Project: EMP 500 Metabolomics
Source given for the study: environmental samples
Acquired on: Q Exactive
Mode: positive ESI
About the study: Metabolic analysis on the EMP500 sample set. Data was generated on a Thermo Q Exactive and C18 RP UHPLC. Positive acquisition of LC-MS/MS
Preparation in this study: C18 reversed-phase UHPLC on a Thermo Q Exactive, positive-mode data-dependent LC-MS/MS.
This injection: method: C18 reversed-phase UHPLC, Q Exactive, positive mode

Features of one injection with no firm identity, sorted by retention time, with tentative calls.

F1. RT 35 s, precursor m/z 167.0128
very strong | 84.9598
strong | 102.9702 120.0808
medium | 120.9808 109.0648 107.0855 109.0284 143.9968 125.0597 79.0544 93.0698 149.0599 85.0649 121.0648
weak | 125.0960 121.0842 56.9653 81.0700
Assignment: Reads as calcium adduct ion (CaC5H7N2O2+). (p = 0.86)

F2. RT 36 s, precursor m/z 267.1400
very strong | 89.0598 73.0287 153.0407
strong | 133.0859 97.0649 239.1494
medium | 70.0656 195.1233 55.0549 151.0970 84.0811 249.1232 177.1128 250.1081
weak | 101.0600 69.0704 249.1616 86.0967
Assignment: By mass alone: 97.0649 C6H9O+, 89.0598 C4H9O2+, 73.0287 C3H5O2+, 55.0549 C4H7+.

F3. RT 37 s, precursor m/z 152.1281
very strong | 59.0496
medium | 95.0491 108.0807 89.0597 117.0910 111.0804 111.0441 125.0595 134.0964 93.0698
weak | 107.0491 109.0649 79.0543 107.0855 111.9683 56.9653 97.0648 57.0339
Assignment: C6H18NO3+; most likely C6H14O3 as [M+NH4]+. No structure assigned. Likely class: Organooxygen compounds. A better scan would help confirm this. (p = 0.92).
Fragment ions: 59.0496: C3H7O+ loss of C3H11NO2; 89.0597: C4H9O2+ loss of C2H9NO; 117.0910: C6H13O2+ loss of H2O + NH3

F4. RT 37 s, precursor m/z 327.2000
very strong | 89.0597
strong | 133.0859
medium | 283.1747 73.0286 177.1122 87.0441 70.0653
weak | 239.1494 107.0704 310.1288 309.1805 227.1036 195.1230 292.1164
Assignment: Likely heptaethylene glycol, OCCOCCOCCOCCOCCOCCOCCO (C14H30O8, [M+H]+). Likely class: Organooxygen compounds. (p = 0.74).
Fragment ions: 73.0286: C3H5O2+; 87.0441: C4H7O2+; 89.0597: C4H9O2+ (*CCOCCO); 133.0859: C6H13O3+ (*CCOCCOCCO); 177.1122: C8H17O4+ (*CCOCCOCCOCCO); 283.1747: C12H27O7+ loss of C2H4O
Candidates for C14H30O8 [M+H]+, with the chance of each: 0.74 heptaethylene glycol, OCCOCCOCCOCCOCCOCCOCCO; 0.26 not listed

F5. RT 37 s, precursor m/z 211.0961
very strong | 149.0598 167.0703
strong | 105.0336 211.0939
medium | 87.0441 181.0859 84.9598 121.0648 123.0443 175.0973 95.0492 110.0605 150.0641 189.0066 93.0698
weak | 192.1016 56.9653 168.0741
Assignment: Tentative composition C11H15O4+. A better scan would help confirm this. (p = 0.89).
Fragment ions: 87.0441: C4H7O2+; 93.0698: C7H9+; 95.0492: C6H7O+; 105.0336: C7H5O+; 121.0648: C8H9O+ loss of C3H6O3; 123.0443: C7H7O2+ loss of C4H8O2; 149.0598: C9H9O2+ loss of C2H6O2; 167.0703: C9H11O3+ loss of C2H4O; 181.0859: C10H13O3+ loss of CH2O; 211.0939: C11H15O4+ (precursor)

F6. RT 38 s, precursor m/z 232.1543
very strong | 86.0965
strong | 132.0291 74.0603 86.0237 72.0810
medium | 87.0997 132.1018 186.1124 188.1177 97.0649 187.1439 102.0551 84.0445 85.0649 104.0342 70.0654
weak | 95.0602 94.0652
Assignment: The ion is C11H22NO4+. Likely class: Carboxylic acids and derivatives. A better scan would help confirm this. (p = 0.98).
Fragment ions: 70.0654: C4H8N+; 72.0810: C4H10N+; 74.0603: C3H8NO+; 84.0445: C4H6NO+; 85.0649: C5H9O+; 86.0237: C3H4NO2+; 86.0965: C5H12N+; 97.0649: C6H9O+; 102.0551: C4H8NO2+; 104.0342: C3H6NO3+; 132.0291: C4H6NO4+; 132.1018: C6H14NO2+; 186.1124: C9H16NO3+ loss of C2H6O

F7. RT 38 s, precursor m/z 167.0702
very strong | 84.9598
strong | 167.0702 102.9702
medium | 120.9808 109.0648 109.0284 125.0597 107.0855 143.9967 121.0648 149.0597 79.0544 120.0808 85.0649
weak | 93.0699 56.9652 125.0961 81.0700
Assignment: C9H11O3+; most likely C9H10O3 as [M+H]+. No structure assigned. Some main peaks are unassigned, so the spectrum may be mixed.

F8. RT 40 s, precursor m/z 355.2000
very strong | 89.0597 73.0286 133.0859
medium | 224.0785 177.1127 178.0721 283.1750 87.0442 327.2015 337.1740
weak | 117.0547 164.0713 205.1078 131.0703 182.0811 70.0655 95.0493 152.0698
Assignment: By mass alone: 133.0859 C6H13O3+, 89.0597 C4H9O2+, 73.0286 C3H5O2+.

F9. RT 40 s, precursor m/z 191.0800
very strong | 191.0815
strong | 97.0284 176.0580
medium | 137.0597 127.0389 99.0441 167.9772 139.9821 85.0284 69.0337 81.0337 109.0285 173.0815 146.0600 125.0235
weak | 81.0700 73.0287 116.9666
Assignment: C10H11N2O2+; most likely C10H10N2O2 as [M+H]+. No structure assigned. (p = 0.82).
Fragment ions: 69.0337: C4H5O+; 73.0287: C3H5O2+; 81.0337: C5H5O+; 81.0700: C6H9+; 85.0284: C4H5O2+; 97.0284: C5H5O2+ loss of C5H6N2; 99.0441: C5H7O2+ loss of C5H4N2; 109.0285: C6H5O2+ loss of C4H6N2; 137.0597: C8H9O2+ loss of C2H2N2; 146.0600: C9H8NO+ loss of CH3NO; 176.0580: C9H8N2O2+•; 191.0815: C10H11N2O2+ (precursor)

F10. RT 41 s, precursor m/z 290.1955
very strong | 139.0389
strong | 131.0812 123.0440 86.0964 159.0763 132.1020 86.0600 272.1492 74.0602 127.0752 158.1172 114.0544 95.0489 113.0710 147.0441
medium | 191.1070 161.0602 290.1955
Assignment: Tentative composition C14H28NO5+. Another ion of the same compound would help confirm this. (p = 0.67).
Fragment ions: 74.0602: C3H8NO+; 86.0600: C4H8NO+; 86.0964: C5H12N+; 95.0489: C6H7O+; 114.0544: C5H8NO2+; 123.0440: C7H7O2+; 127.0752: C7H11O2+; 132.1020: C6H14NO2+; 139.0389: C7H7O3+; 147.0441: C9H7O2+; 158.1172: C8H16NO2+; 191.1070: C12H15O2+ loss of C2H13NO3; 290.1955: C14H28NO5+ (precursor)

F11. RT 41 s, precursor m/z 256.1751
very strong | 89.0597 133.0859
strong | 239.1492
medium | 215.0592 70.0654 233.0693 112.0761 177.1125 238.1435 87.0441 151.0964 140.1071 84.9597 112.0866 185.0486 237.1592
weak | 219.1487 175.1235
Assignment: Likely pentaethylene glycol, OCCOCCOCCOCCOCCO (C10H22O6, [M+NH4]+). Likely class: Organooxygen compounds. (p = 0.87).
Fragment ions: 87.0441: C4H7O2+; 89.0597: C4H9O2+ (*CCOCCO); 133.0859: C6H13O3+ (*CCOCCOCCO); 151.0964: C6H15O4+ (*OCCOCCOCCO); 177.1125: C8H17O4+ (*CCOCCOCCOCCO); 239.1492: C10H23O6+ loss of NH3
Candidates for C10H22O6 [M+NH4]+, with the chance of each: 0.87 pentaethylene glycol, OCCOCCOCCOCCOCCO; 0.13 not listed

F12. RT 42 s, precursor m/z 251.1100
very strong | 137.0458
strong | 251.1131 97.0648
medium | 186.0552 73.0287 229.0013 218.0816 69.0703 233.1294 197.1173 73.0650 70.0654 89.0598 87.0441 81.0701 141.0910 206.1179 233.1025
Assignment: By mass alone: 97.0648 C6H9O+, 73.0650 C4H9O+, 73.0287 C3H5O2+, 70.0654 C4H8N+, 69.0703 C5H9+.

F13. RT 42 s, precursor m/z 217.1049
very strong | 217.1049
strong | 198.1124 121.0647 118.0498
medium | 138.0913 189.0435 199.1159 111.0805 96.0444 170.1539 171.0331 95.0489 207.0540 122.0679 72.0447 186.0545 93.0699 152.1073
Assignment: Tentative composition C13H14NO2+. The selected precursor is its M+1 isotope peak.

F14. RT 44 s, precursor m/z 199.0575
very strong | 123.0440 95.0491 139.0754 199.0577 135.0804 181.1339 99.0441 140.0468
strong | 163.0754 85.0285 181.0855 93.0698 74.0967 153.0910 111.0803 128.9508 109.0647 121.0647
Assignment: By mass alone: 99.0441 C5H7O2+, 85.0285 C4H5O2+.

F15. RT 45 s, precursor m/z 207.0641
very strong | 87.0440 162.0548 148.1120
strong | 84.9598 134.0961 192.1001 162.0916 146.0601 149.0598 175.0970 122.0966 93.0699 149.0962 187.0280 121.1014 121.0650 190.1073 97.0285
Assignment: Mass differences fit C3H2O3 to 121.0650. By mass alone: 121.0650 C8H9O+, 97.0285 C5H5O2+, 93.0699 C7H9+, 87.0440 C4H7O2+.
